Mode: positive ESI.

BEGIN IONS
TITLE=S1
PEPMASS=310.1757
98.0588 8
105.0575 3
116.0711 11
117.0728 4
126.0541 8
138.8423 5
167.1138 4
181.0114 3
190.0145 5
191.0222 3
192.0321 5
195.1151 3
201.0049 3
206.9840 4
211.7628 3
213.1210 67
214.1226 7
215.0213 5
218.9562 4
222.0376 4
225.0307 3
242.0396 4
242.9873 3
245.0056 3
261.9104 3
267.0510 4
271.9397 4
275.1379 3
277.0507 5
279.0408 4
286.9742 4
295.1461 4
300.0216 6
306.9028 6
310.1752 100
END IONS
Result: Ion formula probably C15H24N3O4+. This scan alone may not settle the call. RT 33 s.

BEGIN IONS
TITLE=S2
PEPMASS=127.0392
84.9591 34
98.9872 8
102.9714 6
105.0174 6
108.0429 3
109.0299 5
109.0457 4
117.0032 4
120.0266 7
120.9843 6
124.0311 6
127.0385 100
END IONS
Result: Likely inorganic or metal-containing ion. RT 37 s.

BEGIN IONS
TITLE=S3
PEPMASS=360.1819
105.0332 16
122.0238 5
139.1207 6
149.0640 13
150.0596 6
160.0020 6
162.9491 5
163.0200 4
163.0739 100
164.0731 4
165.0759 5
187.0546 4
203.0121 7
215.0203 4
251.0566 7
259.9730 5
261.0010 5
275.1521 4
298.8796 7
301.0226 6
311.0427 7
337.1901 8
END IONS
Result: Ion formula probably C20H26NO5+. RT 42 s.

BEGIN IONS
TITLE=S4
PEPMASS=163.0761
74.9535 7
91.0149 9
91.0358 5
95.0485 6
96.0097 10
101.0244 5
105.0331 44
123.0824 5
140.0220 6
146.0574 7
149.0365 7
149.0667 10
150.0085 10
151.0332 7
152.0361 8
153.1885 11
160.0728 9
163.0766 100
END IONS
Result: Ion formula probably C10H11O2+. This scan alone may not settle the call. RT 64 s.

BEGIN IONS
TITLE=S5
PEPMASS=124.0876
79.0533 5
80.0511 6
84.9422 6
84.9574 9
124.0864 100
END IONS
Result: Ion formula probably C6H10N3+. RT 76 s.

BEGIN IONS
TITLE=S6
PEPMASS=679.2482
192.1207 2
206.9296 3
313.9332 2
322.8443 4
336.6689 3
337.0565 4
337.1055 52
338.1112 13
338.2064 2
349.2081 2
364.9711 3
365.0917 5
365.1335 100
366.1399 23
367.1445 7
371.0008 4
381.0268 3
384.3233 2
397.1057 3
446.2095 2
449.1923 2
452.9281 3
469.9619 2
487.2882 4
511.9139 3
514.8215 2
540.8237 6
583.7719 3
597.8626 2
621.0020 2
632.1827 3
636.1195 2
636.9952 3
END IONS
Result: Ranked ion formulas (unconfirmed): C33H40N2NaO12+ 0.11. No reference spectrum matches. RT 78 s.

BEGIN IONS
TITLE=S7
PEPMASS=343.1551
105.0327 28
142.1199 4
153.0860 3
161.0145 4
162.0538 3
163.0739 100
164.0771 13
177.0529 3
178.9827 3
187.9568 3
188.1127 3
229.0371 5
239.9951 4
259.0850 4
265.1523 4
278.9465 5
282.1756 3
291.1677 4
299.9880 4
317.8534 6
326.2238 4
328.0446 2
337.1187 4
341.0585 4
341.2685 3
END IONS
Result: The ion is C20H23O5+. This scan alone may not settle the call. RT 78 s.

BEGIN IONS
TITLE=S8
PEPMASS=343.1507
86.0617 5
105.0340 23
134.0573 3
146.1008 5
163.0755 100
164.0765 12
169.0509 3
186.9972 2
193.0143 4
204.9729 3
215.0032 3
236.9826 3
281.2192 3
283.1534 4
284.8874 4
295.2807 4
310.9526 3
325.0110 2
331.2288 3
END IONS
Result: Ranked ion formulas (unconfirmed): C15H23N2O7+ 0.14. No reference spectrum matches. RT 81 s.

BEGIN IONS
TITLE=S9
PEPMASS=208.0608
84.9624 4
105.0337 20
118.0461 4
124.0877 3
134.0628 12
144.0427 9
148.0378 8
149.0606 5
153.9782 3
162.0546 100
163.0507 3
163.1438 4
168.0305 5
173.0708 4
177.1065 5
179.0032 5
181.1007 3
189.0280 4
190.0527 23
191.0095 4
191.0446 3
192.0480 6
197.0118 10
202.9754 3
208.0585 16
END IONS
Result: Likely formula C10H9NO4 ([M+H]+, ion C10H10NO4+). This scan alone may not settle the call. RT 89 s.
Assigned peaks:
  105.0337 = C7H5O+
  149.0606 = C9H9O2+ (CHNO2 lost)
  162.0546 = C9H8NO2+ (CH2O2 lost)
  168.0305 = C7H6NO4+ (C3H4 lost)
  208.0585 = C10H10NO4+ precursor

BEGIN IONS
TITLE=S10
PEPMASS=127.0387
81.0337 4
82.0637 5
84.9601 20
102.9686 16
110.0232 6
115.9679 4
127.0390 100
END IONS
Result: Ion formula probably C6H7O3+. This scan alone may not settle the call. RT 104 s.

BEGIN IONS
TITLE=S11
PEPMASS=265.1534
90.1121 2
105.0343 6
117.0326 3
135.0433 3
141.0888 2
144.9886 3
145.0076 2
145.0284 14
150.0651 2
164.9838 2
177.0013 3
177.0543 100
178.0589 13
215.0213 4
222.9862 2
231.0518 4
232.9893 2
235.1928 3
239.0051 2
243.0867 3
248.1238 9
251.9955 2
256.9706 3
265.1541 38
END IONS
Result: [M+H]+ of C14H20N2O3, probably Feruloylputrescine, COc1cc(C=CC(=O)NCCCCN)ccc1O. Likely class: Cinnamic acids and derivatives. This scan alone may not settle the call. RT 109 s.
Assigned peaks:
  105.0343 = C7H5O+
  145.0284 = C9H5O2+
  177.0543 = C10H9O3+ feruloyl acylium
  265.1541 = C14H21N2O3+ precursor
Candidates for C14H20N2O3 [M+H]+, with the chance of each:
  Feruloylputrescine, COc1cc(C=CC(=O)NCCCCN)ccc1O 73%
  not listed 27%

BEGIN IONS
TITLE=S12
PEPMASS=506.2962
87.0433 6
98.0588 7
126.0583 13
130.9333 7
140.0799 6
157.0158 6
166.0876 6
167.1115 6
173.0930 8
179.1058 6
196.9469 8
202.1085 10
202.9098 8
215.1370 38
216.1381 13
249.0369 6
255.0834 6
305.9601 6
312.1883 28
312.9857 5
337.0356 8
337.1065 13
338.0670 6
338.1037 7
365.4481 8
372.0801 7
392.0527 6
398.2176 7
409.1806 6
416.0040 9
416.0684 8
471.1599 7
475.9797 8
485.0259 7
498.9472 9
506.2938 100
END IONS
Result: Fragments with one fitting formula: 166.0876 C9H12NO2+, 87.0433 C4H7O2+. No confident formula. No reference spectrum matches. RT 121 s.

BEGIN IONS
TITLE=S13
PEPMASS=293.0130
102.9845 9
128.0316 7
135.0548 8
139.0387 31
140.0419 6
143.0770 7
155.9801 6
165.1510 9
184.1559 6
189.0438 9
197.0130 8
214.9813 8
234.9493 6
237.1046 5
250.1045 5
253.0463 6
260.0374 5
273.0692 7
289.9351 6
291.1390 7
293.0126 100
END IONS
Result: [M+Na]+ of C9H10N4O2S2; a weak lead is sulfamethizole, Cc1nnc(NS(=O)(=O)c2ccc(N)cc2)s1 or something close to it. This scan alone may not settle the call. RT 131 s.
Assigned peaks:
  102.9845 = C3H3O2S+
  135.0548 = C7H7N2O+
  189.0438 = C5H9N4O2S+
  293.0126 = C9H10N4NaO2S2+ precursor
Candidates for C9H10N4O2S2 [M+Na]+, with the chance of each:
  sulfamethizole, Cc1nnc(NS(=O)(=O)c2ccc(N)cc2)s1 21%
  not listed 79%

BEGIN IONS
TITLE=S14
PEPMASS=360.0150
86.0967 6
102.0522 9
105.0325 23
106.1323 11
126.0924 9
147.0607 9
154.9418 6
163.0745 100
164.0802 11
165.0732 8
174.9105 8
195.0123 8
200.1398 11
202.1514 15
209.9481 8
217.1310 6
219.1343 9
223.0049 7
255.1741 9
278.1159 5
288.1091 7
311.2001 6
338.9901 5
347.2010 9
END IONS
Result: Fragments with one fitting formula: 126.0924 C7H12NO+, 86.0967 C5H12N+. No confident formula. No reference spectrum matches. RT 138 s.

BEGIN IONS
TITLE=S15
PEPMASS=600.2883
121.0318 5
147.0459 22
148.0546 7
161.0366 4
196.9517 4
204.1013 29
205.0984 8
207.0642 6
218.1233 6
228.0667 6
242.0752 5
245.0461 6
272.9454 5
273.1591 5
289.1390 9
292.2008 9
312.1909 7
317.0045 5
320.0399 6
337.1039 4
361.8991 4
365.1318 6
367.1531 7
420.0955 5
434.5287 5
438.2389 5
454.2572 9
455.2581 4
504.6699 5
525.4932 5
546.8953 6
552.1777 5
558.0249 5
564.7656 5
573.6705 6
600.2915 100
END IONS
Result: Ion formula probably C31H42N3O9+. This scan alone may not settle the call. RT 143 s.
Assigned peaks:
  204.1013 = C12H14NO2+
  205.0984 = C11H13N2O2+
  207.0642 = C11H11O4+
  228.0667 = C13H10NO3+
  245.0461 = C13H9O5+
  273.1591 = C16H21N2O2+
  289.1390 = C12H21N2O6+
  292.2008 = C16H26N3O2+
  312.1909 = C15H26N3O4+
  320.0399 = C14H10NO8+
  337.1039 = C15H17N2O7+
  365.1318 = C17H21N2O7+
  438.2389 = C25H32N3O4+
  600.2915 = C31H42N3O9+ precursor

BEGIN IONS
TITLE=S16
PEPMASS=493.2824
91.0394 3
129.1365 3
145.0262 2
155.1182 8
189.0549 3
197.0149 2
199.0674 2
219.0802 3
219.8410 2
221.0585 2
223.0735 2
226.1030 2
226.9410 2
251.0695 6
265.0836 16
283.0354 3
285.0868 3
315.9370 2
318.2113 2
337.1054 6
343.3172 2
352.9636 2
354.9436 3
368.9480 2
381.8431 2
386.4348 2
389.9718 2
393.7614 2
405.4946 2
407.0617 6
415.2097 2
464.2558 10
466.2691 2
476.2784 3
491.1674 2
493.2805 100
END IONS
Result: [M+H]+ of C28H36N4O4; a weak lead is O=C1C2c3cc(ccc3OC2c2ccc(O)cc2)C2CC(O)=NCCCN1CCCCNCCCN2 or something close to it. This scan alone may not settle the call. RT 144 s.
Assigned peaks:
  91.0394 = C3H7O3+
  155.1182 = C8H15N2O+
  189.0549 = C11H9O3+
  219.0802 = C16H11O+
  251.0695 = C16H11O3+
  285.0868 = C15H13N2O4+
  415.2097 = C25H27N4O2+ (C3H10O2 lost)
  464.2558 = C27H34N3O4+ (CH3N lost)
  466.2691 = C27H36N3O4+ (HCN lost)
  493.2805 = C28H37N4O4+ precursor
Candidates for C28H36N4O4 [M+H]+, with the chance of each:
  O=C1C2c3cc(ccc3OC2c2ccc(O)cc2)C2CC(O)=NCCCN1CCCCNCCCN2 34%
  O=C1CC2NCCCNCCCCN(CCCN1)C(=O)C1c3c(cccc32)OC1c1ccc(O)cc1 10%
  O=C1CC2NCCCNCCCCN(CCCN1)C(=O)C=Cc1ccc(O)c(c1)Oc1ccc2cc1 5%
  not listed 51%

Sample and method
Sample origin: Homo sapiens
MS platform: impact
Run details: extract: ethanol-water (9:1); method: C18 reverse phase, ESI positive, Maxis Impact HD; material: feces; time: day 12; clinical group: healthy
Dataset: Malawi Legume Study
Keywords: Stool, metabolomics
Accession: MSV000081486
